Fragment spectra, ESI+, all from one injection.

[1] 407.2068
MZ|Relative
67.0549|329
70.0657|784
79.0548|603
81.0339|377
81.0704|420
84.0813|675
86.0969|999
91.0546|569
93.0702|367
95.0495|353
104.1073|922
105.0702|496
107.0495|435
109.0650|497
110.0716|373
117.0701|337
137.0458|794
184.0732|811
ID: Small ions: 117.0701 C9H9+, 110.0716 C5H8N3+, 109.0650 C7H9O+, 107.0495 C7H7O+, 105.0702 C8H9+, 104.1073 C5H14NO+, 95.0495 C6H7O+, 93.0702 C7H9+, 91.0546 C7H7+, 86.0969 C5H12N+, 84.0813 C5H10N+, 81.0704 C6H9+, 81.0339 C5H5O+, 79.0548 C6H7+, 70.0657 C4H8N+, 67.0549 C5H7+. Eluted at 2.2 min.

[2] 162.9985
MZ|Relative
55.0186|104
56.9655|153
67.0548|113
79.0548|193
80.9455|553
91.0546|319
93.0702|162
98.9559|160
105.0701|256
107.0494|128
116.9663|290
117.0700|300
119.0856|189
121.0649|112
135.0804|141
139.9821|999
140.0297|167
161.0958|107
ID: Reads as inorganic or metal-containing ion. This scan alone may not settle the call. Estimated probability 0.77. Eluted at 2.2 min.

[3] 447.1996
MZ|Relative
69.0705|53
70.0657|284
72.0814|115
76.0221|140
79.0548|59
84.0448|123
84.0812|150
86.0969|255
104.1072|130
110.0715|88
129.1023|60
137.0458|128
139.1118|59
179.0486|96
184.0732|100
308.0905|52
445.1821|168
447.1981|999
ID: Small ions: 110.0715 C5H8N3+, 104.1072 C5H14NO+, 86.0969 C5H12N+, 84.0812 C5H10N+, 84.0448 C4H6NO+, 79.0548 C6H7+, 72.0814 C4H10N+, 70.0657 C4H8N+, 69.0705 C5H9+. Eluted at 2.2 min.

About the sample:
Organism: Mus musculus
Instrument: Q Exactive
Study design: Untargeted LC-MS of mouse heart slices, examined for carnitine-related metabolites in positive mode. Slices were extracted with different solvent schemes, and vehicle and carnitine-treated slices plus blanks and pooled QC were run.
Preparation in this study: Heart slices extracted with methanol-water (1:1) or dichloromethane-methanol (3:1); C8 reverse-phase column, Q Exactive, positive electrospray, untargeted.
Extract: dichloromethane-methanol (3:1)
Method: C8 column, positive mode, Q Exactive
Material: heart slices
Study: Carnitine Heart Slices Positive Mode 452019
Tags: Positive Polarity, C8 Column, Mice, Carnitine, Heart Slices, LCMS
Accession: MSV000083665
